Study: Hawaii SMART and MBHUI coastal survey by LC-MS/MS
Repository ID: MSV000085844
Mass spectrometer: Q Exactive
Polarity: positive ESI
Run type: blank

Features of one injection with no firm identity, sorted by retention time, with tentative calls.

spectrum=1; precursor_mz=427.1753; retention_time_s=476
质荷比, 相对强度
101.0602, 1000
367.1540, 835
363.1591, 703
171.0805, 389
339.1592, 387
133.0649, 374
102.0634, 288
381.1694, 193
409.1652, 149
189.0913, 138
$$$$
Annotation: C24H27O7+; most likely C24H26O7 as [M+H]+. No structure assigned. Estimated probability 0.83.

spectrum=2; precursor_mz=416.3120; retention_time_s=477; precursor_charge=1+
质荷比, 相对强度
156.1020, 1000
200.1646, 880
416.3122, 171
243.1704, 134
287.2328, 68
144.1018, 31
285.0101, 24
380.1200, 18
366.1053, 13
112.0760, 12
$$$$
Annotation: Tentative formulas, best first: C21H42N3O5+, score 0.81. The first would be C21H41N3O5 as [M+H]+. Fragments with one fitting formula: 156.1020 C8H14NO2+.

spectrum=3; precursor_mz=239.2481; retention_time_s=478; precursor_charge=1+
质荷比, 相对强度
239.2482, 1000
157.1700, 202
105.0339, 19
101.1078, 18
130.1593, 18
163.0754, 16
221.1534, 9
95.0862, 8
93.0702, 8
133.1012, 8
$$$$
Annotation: C15H31N2+; most likely C15H30N2 as [M+H]+. No structure assigned. Class: Organonitrogen compounds. Estimated probability 0.82.
Chance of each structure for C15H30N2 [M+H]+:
- CCCCN(C=NC1CCCCC1)CCCC (in silico): 0.18
- not listed: 0.82

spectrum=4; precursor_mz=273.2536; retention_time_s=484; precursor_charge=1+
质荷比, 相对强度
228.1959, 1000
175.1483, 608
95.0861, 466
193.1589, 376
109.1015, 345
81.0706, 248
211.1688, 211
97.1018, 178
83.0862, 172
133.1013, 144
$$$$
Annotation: Tentative formulas, best first: C15H33N2O2+, score 0.35. Losses from the precursor: C2H7N to 228.1959. Fragments with one fitting formula: 109.1015 C8H13+, 97.1018 C7H13+, 83.0862 C6H11+.

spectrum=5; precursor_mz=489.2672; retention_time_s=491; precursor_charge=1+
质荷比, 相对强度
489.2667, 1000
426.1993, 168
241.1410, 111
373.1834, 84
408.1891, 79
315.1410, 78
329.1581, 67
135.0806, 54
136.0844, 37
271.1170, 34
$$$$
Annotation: Composition C22H42NaO10+; not identified further. A better scan would help confirm this.

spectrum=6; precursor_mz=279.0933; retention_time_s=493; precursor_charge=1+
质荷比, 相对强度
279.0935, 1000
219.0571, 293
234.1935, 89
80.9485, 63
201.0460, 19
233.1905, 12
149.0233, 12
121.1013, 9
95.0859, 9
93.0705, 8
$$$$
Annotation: Ion formula probably C18H16OP+.

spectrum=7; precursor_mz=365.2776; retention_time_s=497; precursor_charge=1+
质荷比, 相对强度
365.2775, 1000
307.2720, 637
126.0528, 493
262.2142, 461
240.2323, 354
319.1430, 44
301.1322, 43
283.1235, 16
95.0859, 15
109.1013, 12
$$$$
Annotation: Composition C19H38N2NaO3+; not identified further. Class: Carboxylic acids and derivatives. Estimated probability 0.98.

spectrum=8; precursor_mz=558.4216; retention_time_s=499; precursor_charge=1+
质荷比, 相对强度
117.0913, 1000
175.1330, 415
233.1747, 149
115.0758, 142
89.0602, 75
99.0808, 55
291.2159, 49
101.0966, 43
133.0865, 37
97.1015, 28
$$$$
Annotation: [M+NH4]+ of C27H56O10; best candidate, uncertain: PPG (9), CC(O)COC(C)COC(C)COC(C)COC(C)COC(C)COC(C)COC(C)COC(C)CO. Class: Organooxygen compounds. Estimated probability 0.67.
Chance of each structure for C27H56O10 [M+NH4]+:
- PPG (9), CC(O)COC(C)COC(C)COC(C)COC(C)COC(C)COC(C)COC(C)COC(C)CO: 0.67
- not listed: 0.33

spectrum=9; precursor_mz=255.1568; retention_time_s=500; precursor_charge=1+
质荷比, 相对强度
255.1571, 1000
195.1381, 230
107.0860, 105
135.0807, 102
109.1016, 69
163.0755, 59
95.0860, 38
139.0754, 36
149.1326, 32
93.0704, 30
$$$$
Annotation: C12H24NaO4+; most likely C12H24O4 as [M+Na]+. No structure assigned. Estimated probability 0.74.

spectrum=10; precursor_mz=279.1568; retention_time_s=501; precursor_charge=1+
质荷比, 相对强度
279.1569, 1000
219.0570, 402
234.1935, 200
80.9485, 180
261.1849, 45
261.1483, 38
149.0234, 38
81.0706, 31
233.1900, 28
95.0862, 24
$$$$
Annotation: Ion formula probably C14H24NaO4+.

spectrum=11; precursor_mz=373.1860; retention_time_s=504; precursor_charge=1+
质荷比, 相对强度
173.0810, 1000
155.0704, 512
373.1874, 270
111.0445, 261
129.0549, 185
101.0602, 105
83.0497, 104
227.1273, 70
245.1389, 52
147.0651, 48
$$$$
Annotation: C18H29O8+; most likely C18H28O8 as [M+H]+. No structure assigned. Estimated probability 0.87.
Chance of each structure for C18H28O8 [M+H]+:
- O=C1CCCCC(=O)OCCOC(=O)CCCCC(=O)OCCCCO1 (in silico): 0.12
- O=C1CCCCC(=O)OCCCCOC(=O)CCC(=O)OCCCCO1 (in silico): 0.03
- not listed: 0.85

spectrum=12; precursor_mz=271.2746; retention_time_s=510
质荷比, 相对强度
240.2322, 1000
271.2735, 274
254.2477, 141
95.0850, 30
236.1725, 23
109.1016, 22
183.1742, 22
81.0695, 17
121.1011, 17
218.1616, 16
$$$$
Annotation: [M+H]+ of C16H34N2O; a weak lead is N-[3-(methylamino)propyl]dodecanamide, CCCCCCCCCCCC(=O)NCCCNC or something close to it. Estimated probability 0.67.
Chance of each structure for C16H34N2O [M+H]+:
- N-[3-(methylamino)propyl]dodecanamide, CCCCCCCCCCCC(=O)NCCCNC: 0.67
- not listed: 0.33

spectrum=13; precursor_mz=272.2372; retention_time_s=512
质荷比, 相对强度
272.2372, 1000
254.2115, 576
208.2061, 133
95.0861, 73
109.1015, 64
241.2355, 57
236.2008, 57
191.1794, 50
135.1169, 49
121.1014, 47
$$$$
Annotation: Fragments with one fitting formula: 135.1169 C10H15+, 109.1015 C8H13+, 95.0861 C7H11+.

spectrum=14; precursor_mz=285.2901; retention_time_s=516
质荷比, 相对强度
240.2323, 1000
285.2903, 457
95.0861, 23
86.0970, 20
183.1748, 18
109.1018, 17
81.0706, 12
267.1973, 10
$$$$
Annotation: Likely N-[3-(Dimethylamino)propyl]dodecanamide, CCCCCCCCCCCC(=O)NCCCN(C)C or a close isomer (C17H36N2O, [M+H]+). Class: Fatty Acyls. Estimated probability 0.89.
Chance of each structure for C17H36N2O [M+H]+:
- N-[3-(Dimethylamino)propyl]dodecanamide, CCCCCCCCCCCC(=O)NCCCN(C)C: 0.89
- not listed: 0.11

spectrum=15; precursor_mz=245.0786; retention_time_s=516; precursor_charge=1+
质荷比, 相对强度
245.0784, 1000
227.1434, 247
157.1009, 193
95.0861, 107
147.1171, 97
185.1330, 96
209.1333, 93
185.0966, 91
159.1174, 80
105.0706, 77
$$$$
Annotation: C12H14NaO4+; most likely C12H14O4 as [M+Na]+. No structure assigned.

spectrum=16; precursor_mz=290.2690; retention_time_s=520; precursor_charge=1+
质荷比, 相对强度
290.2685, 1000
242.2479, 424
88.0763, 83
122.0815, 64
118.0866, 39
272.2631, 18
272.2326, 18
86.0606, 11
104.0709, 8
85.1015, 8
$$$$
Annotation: C16H36NO3+; most likely C16H35NO3 as [M+H]+. No structure assigned. Class: Organonitrogen compounds. Estimated probability 0.79.
Chance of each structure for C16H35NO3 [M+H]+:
- N,N-bis(2-hydroxyethyl)dodecan-1-amine oxide, CCCCCCCCCCCC[N+]([O-])(CCO)CCO: 0.46
- not listed: 0.54

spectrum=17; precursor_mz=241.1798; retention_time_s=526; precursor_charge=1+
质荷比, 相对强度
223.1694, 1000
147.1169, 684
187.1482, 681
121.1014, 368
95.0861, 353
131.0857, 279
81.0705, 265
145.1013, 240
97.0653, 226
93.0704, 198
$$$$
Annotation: A weak lead: FA 14:2;O, C14H24O3, [M+H]+. Estimated probability 0.51.

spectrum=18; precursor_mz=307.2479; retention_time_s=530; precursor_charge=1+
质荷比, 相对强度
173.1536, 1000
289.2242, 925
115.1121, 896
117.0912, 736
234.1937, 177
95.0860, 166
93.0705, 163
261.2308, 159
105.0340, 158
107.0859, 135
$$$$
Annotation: C16H35O5+; most likely C16H34O5 as [M+H]+. No structure assigned. A better scan would help confirm this. Estimated probability 0.86.
Chance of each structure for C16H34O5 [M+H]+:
- CCCCOCC(C)OCC(C)OCC(C)OCC(C)O: 0.19
- 2-[2-[2-(2-butoxypropoxy)propoxy]propoxy]propan-1-ol, CCCCOC(C)COC(C)COC(C)COC(C)CO: 0.06
- not listed: 0.75

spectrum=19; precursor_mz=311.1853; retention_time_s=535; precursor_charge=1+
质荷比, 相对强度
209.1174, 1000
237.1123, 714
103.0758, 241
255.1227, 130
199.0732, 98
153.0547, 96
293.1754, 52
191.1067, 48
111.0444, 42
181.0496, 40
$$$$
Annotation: C17H27O5+; most likely C17H26O5 as [M+H]+. No structure assigned. Estimated probability 0.82.

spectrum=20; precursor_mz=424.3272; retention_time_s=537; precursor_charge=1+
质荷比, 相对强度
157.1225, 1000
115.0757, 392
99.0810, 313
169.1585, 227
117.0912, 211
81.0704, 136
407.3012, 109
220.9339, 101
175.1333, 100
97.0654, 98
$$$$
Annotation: [M+NH4]+ of C21H42O7; best candidate, uncertain: C=CCOCC(C)OCC(C)OCC(C)OCC(C)OCC(C)OCC(C)O. Class: Organooxygen compounds. Estimated probability 0.61.
Chance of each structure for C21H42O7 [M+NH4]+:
- C=CCOCC(C)OCC(C)OCC(C)OCC(C)OCC(C)OCC(C)O: 0.61
- not listed: 0.39

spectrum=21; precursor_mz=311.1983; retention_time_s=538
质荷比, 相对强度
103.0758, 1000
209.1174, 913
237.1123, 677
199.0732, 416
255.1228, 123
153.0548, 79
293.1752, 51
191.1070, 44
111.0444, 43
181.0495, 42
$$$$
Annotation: Ion formula probably C16H32KO3+. This ion alone may not settle the call.

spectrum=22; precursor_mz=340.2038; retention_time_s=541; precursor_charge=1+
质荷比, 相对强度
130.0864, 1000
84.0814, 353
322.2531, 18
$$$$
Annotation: Ion formula probably C19H31ClNO2+. Estimated probability 0.65.
Chance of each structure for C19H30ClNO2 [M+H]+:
- Makalika ester, C=C(CC=CC=CCl)CC(OC(=O)C1CCCN1C)C(C)(C)C: 0.43
- not listed: 0.57

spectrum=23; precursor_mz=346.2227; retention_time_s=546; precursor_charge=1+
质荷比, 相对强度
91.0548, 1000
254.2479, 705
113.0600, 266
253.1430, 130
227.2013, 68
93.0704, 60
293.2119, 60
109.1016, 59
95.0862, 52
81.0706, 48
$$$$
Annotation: Ion formula probably C17H32NO6+. A better scan would help confirm this. Estimated probability 0.75.

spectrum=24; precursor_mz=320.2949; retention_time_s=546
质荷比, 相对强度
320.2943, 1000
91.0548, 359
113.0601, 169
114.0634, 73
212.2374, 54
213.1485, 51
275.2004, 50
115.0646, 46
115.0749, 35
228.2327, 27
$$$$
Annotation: [M]+ of C21H38NO; a weak lead is benzyl-(2-hydroxydodecyl)-dimethylazanium, CCCCCCCCCCC(O)C[N+](C)(C)Cc1ccccc1 or something close to it. Class: Benzene and substituted derivatives. Estimated probability 0.61.
Chance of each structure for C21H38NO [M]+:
- benzyl-(2-hydroxydodecyl)-dimethylazanium, CCCCCCCCCCC(O)C[N+](C)(C)Cc1ccccc1: 0.61
- not listed: 0.39

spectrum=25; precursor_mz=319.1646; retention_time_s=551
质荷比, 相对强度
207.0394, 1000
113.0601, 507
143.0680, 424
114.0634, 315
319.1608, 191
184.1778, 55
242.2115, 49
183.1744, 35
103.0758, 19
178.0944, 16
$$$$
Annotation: Tentative formulas, best first: C13H29NaO5P+, score 0.26. Fragments with one fitting formula: 113.0601 C6H9O2+.

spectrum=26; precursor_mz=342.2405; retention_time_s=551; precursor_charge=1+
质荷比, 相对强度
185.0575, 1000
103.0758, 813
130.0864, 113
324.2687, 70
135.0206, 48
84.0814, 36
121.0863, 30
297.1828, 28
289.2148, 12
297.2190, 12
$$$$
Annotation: Ion formula probably C17H37KNO3+. This ion alone may not settle the call. Estimated probability 0.87.

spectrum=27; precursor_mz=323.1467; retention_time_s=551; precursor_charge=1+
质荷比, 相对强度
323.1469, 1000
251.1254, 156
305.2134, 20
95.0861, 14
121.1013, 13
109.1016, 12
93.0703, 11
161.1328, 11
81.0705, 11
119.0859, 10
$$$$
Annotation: Ion formula probably C15H24NaO6+. A better scan would help confirm this. Estimated probability 0.87.

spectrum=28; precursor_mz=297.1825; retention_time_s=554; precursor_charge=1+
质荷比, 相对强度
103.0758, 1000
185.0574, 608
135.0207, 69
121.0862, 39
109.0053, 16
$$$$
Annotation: Tentative formulas, best first: C13H30O5P+, score 0.33. Fragments with one fitting formula: 103.0758 C5H11O2+.

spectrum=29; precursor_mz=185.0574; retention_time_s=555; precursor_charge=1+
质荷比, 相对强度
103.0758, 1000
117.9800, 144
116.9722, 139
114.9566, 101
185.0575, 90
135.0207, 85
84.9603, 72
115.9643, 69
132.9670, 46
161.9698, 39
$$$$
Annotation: Tentative formulas, best first: C5H14O5P+, score 0.42. Fragments with one fitting formula: 103.0758 C5H11O2+.

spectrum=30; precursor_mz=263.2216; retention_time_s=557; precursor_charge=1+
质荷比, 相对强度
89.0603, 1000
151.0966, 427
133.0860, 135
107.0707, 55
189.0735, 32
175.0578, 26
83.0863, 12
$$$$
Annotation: [M+H]+ of C14H30O4, probably 2-[2-(2-octoxyethoxy)ethoxy]ethanol, CCCCCCCCOCCOCCOCCO. Class: Organooxygen compounds. Estimated probability 0.77.
Chance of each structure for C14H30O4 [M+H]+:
- 2-[2-(2-octoxyethoxy)ethoxy]ethanol, CCCCCCCCOCCOCCOCCO: 0.77
- 2-[2-[2-(2-ethylhexoxy)ethoxy]ethoxy]ethanol, CCCCC(CC)COCCOCCOCCO: 0.03
- not listed: 0.20

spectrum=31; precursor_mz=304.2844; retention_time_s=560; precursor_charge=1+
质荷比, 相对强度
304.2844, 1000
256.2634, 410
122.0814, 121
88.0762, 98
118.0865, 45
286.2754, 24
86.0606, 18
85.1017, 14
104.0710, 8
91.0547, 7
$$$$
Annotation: [M+H]+ of C17H37NO3; a weak lead is N,N-bis(2-hydroxyethyl)tridecan-1-amine oxide, CCCCCCCCCCCCC[N+]([O-])(CCO)CCO or something close to it. Estimated probability 0.67.
Chance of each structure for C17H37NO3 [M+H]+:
- N,N-bis(2-hydroxyethyl)tridecan-1-amine oxide, CCCCCCCCCCCCC[N+]([O-])(CCO)CCO: 0.67
- not listed: 0.33

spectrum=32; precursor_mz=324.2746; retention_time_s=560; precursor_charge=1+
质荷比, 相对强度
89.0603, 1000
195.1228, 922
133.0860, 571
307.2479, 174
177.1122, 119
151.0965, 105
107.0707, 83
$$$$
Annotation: [M+NH4]+ of C16H34O5, probably CCCCCCCCOCCOCCOCCOCCO. Class: Organooxygen compounds. Estimated probability 0.72.
Chance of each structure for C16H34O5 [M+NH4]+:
- CCCCCCCCOCCOCCOCCOCCO: 0.72
- not listed: 0.28

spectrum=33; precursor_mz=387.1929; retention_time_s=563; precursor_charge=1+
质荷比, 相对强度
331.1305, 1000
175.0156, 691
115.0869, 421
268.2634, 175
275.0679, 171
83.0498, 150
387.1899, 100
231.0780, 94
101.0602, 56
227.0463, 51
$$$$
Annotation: Ion formula probably C21H27N2O5+. A better scan would help confirm this. Estimated probability 0.65.

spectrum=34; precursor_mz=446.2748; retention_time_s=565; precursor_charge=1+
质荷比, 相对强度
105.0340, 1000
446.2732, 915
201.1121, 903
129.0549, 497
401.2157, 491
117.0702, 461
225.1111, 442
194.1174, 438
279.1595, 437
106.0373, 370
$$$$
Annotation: Fragments with one fitting formula: 129.0549 C6H9O3+, 117.0702 C9H9+.
